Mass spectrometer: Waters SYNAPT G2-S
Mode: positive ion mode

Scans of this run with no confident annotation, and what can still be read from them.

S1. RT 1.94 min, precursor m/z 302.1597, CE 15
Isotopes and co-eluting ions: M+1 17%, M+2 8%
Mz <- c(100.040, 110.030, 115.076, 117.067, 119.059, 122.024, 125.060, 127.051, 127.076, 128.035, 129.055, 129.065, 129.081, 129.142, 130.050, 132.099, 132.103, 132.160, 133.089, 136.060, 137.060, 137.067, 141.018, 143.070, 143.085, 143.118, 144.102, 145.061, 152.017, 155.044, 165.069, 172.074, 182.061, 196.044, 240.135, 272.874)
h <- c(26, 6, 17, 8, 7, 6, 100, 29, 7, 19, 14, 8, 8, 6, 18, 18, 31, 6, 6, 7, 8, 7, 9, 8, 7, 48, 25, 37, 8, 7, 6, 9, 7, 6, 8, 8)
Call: Ion formula probably C14H24NO6+. This scan alone may not settle the call.
Peaks:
100.040 C4H6NO2+
115.076 C6H11O2+ loss of C8H13NO4
122.024 C6H4NO2+ loss of C8H20O4
125.060 C7H9O2+ loss of C7H15NO4
127.076 C7H11O2+ loss of C7H13NO4
128.035 C5H6NO3+ loss of C9H18O3
129.055 C6H9O3+ loss of C8H15NO3
130.050 C5H8NO3+ loss of C9H16O3
132.103 C6H14NO2+ loss of C8H10O4
136.060 C4H10NO4+ loss of C10H14O2
137.060 C8H9O2+ loss of C6H15NO4
141.018 C6H5O4+ loss of C8H19NO2
143.070 C7H11O3+ loss of C7H13NO3
143.085 C11H11+ loss of C3H13NO6
144.102 C7H14NO2+ loss of C7H10O4
165.069 C13H9+ loss of CH15NO6

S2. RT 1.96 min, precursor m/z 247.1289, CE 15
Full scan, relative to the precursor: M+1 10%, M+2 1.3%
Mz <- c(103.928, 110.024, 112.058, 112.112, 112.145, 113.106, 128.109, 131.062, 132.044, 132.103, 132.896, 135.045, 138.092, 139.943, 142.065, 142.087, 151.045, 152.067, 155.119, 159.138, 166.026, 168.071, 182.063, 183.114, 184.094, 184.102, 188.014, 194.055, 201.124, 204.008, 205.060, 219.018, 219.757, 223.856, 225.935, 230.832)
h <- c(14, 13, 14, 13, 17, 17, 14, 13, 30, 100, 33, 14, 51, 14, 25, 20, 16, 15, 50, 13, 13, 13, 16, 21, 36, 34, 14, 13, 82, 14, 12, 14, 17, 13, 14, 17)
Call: Ion formula probably C10H19N2O5+.

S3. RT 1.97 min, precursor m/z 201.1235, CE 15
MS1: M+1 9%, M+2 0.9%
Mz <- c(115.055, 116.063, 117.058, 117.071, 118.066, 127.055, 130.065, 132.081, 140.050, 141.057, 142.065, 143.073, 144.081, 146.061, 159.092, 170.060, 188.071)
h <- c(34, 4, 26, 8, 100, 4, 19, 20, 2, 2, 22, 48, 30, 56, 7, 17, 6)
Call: No formula scored well. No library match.

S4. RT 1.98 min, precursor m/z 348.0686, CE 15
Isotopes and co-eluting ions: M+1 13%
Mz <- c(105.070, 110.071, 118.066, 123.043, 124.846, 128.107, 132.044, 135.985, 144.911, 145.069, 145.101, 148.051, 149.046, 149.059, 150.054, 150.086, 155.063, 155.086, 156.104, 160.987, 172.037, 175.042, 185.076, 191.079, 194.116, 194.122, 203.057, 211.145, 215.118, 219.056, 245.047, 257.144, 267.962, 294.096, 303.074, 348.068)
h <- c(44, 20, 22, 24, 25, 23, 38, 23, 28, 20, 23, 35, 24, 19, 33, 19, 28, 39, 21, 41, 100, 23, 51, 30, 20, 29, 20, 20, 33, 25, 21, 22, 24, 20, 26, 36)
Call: Ion formula probably C14H15NNaO8+. This scan alone may not settle the call.

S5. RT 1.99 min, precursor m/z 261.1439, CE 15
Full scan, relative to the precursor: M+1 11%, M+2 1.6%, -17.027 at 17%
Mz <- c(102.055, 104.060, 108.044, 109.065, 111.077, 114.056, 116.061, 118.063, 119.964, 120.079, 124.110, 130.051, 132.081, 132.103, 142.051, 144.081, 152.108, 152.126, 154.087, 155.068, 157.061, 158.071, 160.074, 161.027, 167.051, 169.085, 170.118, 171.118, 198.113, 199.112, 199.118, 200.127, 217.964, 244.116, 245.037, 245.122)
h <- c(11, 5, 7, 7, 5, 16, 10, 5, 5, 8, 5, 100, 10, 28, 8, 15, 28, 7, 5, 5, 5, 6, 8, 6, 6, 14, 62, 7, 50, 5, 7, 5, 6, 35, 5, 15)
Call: Ion formula probably C11H21N2O5+. Class: Carboxylic acids and derivatives.
Peaks:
102.055 C4H8NO2+ loss of C7H13NO3
108.044 C6H6NO+ loss of C5H15NO4
109.065 C7H9O+ loss of C4H12N2O4
114.056 C5H8NO2+ loss of C6H13NO3
130.051 C5H8NO3+ loss of C6H13NO2
132.081 C9H10N+ loss of C2H11NO5
132.103 C6H14NO2+ loss of C5H7NO3
142.051 C6H8NO3+ loss of C5H13NO2
144.081 C10H10N+ loss of CH11NO5
152.108 C9H14NO+ loss of C2H7NO4
154.087 C8H12NO2+ loss of C3H9NO3
157.061 C6H9N2O3+ loss of C5H12O2
169.085 C9H13O3+ loss of C2H8N2O2
170.118 C9H16NO2+ loss of C2H5NO3
198.113 C10H16NO3+ loss of CH5NO2
200.127 C10H18NO3+ loss of CH3NO2
244.116 C11H18NO5+ loss of NH3
Structure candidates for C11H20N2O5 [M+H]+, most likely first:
gamma-Glu-Ile, CCC(C)C(NC(=O)CCC(N)C(=O)O)C(=O)O, p=7%
2-[[(4S)-4-amino-4-carboxybutanoyl]amino]hexanoic acid, CCCCC(NC(=O)CCC(N)C(=O)O)C(=O)O, p=5%
gamma-Glutamylleucine, CC(C)CC(NC(=O)CCC(N)C(=O)O)C(=O)O, p=3%
something else, p=85%

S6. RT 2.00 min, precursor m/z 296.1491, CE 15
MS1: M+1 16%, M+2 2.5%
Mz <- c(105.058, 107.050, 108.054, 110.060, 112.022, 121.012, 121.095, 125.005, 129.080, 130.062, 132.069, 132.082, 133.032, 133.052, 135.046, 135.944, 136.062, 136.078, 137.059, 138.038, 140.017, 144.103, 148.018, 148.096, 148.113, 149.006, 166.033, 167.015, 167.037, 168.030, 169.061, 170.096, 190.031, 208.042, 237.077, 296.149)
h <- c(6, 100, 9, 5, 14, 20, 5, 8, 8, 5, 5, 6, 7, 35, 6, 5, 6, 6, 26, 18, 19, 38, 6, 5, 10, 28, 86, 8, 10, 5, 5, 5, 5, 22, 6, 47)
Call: By mass alone: 148.113 C10H14N+, 148.096 C6H14NO3+, 144.103 C7H14NO2+, 132.082 C9H10N+. No formula scored well. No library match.

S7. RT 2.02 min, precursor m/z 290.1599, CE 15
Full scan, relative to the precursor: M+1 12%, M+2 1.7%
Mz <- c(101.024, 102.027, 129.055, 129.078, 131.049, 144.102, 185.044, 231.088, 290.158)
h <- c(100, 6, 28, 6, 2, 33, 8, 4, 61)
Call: Tentatively CCOC(=O)CCC(=O)OC(CC(=O)[O-])C[N+](C)(C)C (C13H23NO6, [M+H]+).
Peaks:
101.024 C4H5O3+ loss of C9H19NO3
129.055 C6H9O3+ loss of C7H15NO3
144.102 C7H14NO2+ loss of C6H10O4
290.158 C13H24NO6+ (precursor)
Structure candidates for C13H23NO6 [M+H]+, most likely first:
CCOC(=O)CCC(=O)OC(CC(=O)[O-])C[N+](C)(C)C, p=52%
something else, p=48%

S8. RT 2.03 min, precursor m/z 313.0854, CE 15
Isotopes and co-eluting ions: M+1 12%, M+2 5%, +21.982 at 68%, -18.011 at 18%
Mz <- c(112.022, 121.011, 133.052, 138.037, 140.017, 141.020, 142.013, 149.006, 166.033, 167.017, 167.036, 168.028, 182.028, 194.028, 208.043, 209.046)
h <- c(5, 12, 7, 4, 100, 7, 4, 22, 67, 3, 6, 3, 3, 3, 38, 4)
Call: [M+H]+ of C13H16N2O5S, probably Acetaminophen mercapturate, CC(=O)Nc1ccc(O)c(SCC(NC(C)=O)C(=O)O)c1. Class: Carboxylic acids and derivatives.
Peaks:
112.022 C5H6NS+
121.011 C7H5S+ loss of C6H12N2O5
138.037 C7H8NS+ loss of C6H9NO5
140.017 C6H6NOS+ loss of C7H11NO4
149.006 C8H5OS+ loss of C5H12N2O4
166.033 C8H8NOS+ loss of C5H9NO4
208.043 C10H10NO2S+ loss of C3H7NO3
Structure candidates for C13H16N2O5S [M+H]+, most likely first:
Acetaminophen mercapturate, CC(=O)Nc1ccc(O)c(SCC(NC(C)=O)C(=O)O)c1, p=79%
something else, p=21%

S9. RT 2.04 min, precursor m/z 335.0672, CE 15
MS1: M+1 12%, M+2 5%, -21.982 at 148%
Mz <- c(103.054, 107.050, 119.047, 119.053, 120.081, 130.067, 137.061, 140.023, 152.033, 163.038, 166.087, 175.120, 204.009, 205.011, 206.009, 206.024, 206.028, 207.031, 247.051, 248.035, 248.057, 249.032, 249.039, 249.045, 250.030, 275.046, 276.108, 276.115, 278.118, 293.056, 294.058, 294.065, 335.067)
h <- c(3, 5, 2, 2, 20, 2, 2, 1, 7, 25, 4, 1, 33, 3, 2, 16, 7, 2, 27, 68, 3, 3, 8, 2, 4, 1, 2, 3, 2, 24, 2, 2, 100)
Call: [M+Na]+ of C13H16N2O5S; a weak lead is Acetaminophen mercapturate, CC(=O)Nc1ccc(O)c(SCC(NC(C)=O)C(=O)O)c1 or something close to it. Class: Carboxylic acids and derivatives.
Peaks:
103.054 C8H7+
107.050 C7H7O+
120.081 C8H10N+
152.033 C5H7NNaO3+ loss of C8H9NO2S
163.038 C9H7O3+ loss of C4H9N2NaO2S
166.087 C9H12NO2+ loss of C4H4NNaO3S
204.009 C8H7NNaO2S+ loss of C5H9NO3
206.024 C8H9NNaO2S+ loss of C5H7NO3
206.028 C10H8NO2S+ loss of C3H8NNaO3
247.051 C10H12N2NaO2S+ loss of C3H4O3
248.035 C10H11NNaO3S+ loss of C3H5NO2
293.056 C11H14N2NaO4S+ loss of C2H2O
335.067 C13H16N2NaO5S+ (precursor)
Structure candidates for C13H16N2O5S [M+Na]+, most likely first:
Acetaminophen mercapturate, CC(=O)Nc1ccc(O)c(SCC(NC(C)=O)C(=O)O)c1, p=35%
CC(=O)N=C1C=CC(=O)CC1SCC(NC(C)=O)C(=O)O (in silico), p=3%
something else, p=62%

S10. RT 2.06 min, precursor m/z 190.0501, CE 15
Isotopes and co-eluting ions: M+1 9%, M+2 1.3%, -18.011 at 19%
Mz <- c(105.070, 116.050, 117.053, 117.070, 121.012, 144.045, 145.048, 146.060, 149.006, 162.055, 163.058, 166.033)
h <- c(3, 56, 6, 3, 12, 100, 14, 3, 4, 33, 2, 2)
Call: [M+H]+ of C10H7NO3, probably Kynurenic acid, O=C(O)c1cc(=O)c2ccccc2[nH]1. Class: Quinolines and derivatives. This scan alone may not settle the call.
Peaks:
116.050 C8H6N+ loss of C2H2O3
144.045 C9H6NO+ loss of CH2O2
162.055 C9H8NO2+ loss of CO
Structure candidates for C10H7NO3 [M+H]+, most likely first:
Kynurenic acid, O=C(O)c1cc(=O)c2ccccc2[nH]1, p=83%
something else, p=17%

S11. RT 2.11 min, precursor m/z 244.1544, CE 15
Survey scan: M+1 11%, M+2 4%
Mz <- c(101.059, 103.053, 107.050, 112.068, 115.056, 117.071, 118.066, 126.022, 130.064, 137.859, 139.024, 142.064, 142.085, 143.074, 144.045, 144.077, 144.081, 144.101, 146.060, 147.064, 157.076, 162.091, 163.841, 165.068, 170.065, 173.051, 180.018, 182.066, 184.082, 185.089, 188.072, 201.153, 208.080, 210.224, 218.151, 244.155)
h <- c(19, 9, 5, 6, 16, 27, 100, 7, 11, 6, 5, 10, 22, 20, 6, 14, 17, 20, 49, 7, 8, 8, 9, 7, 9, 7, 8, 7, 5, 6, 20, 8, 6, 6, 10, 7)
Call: Ion formula probably C12H22NO4+. This scan alone may not settle the call.
Peaks:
101.059 C5H9O2+ loss of C7H13NO2
103.053 C8H7+ loss of C4H15NO4
107.050 C7H7O+ loss of C5H15NO3
115.056 C9H7+ loss of C3H15NO4
117.071 C9H9+ loss of C3H13NO4
118.066 C8H8N+ loss of C4H14O4
130.064 C9H8N+ loss of C3H14O4
142.085 C7H12NO2+ loss of C5H10O2
144.081 C10H10N+ loss of C2H12O4
144.101 C7H14NO2+ loss of C5H8O2
146.060 C9H8NO+ loss of C3H14O3
162.091 C10H12NO+ loss of C2H10O3
244.155 C12H22NO4+ (precursor)

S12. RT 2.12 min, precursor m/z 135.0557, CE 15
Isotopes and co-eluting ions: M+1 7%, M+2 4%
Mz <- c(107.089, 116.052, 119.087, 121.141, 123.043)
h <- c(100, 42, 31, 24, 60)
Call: Ion formula probably C7H7N2O+. This scan alone may not settle the call. Much of the strong signal is not assigned to this ion.

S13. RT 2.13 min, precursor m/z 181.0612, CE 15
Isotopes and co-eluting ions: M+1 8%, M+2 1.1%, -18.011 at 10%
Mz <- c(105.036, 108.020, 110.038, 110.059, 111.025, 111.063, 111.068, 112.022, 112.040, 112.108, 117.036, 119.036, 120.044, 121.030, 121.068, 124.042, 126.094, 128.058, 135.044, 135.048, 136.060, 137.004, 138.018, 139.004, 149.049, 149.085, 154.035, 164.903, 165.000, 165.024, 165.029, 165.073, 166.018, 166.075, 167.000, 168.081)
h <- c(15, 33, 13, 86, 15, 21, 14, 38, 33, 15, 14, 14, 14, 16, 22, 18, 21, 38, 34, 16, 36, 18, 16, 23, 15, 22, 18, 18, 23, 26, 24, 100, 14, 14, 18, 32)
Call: Ion formula probably C8H9N2O3+. This scan alone may not settle the call. Much of the strong signal is not assigned to this ion.

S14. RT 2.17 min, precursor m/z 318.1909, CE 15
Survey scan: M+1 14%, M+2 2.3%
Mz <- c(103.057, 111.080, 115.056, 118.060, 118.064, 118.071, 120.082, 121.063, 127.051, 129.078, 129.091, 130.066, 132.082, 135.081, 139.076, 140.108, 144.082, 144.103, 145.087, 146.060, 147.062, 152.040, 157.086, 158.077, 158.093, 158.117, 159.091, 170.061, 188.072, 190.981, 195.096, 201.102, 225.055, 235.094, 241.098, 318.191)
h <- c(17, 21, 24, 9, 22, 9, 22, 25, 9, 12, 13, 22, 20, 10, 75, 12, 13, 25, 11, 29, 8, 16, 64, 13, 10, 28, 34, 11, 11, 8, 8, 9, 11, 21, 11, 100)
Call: Likely the lipid CAR 8:1;O2 (C15H27NO6, [M+H]+). This scan alone may not settle the call.
Peaks:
111.080 C7H11O+
115.056 C9H7+
118.064 C8H8N+
120.082 C8H10N+ loss of C7H18O6
129.091 C7H13O2+ loss of C8H15NO4
130.066 C9H8N+ loss of C6H20O6
132.082 C9H10N+ loss of C6H18O6
135.081 C9H11O+ loss of C6H17NO5
139.076 C8H11O2+ loss of C7H17NO4
140.108 C8H14NO+ loss of C7H14O5
144.082 C10H10N+ loss of C5H18O6
144.103 C7H14NO2+ loss of C8H14O4
145.087 C7H13O3+ loss of C8H15NO3
146.060 C9H8NO+ loss of C6H20O5
157.086 C8H13O3+ loss of C7H15NO3
158.117 C8H16NO2+ loss of C7H12O4
170.061 C11H8NO+ loss of C4H20O5
318.191 C15H28NO6+ (precursor)

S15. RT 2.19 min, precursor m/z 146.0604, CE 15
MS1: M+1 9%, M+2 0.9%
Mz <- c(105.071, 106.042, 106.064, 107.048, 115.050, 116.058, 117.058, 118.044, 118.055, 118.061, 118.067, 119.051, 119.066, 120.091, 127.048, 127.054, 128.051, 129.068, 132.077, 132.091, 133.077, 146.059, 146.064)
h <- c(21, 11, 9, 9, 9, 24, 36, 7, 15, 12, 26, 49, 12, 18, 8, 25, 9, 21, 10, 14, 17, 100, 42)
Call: The ion is C9H8NO+.
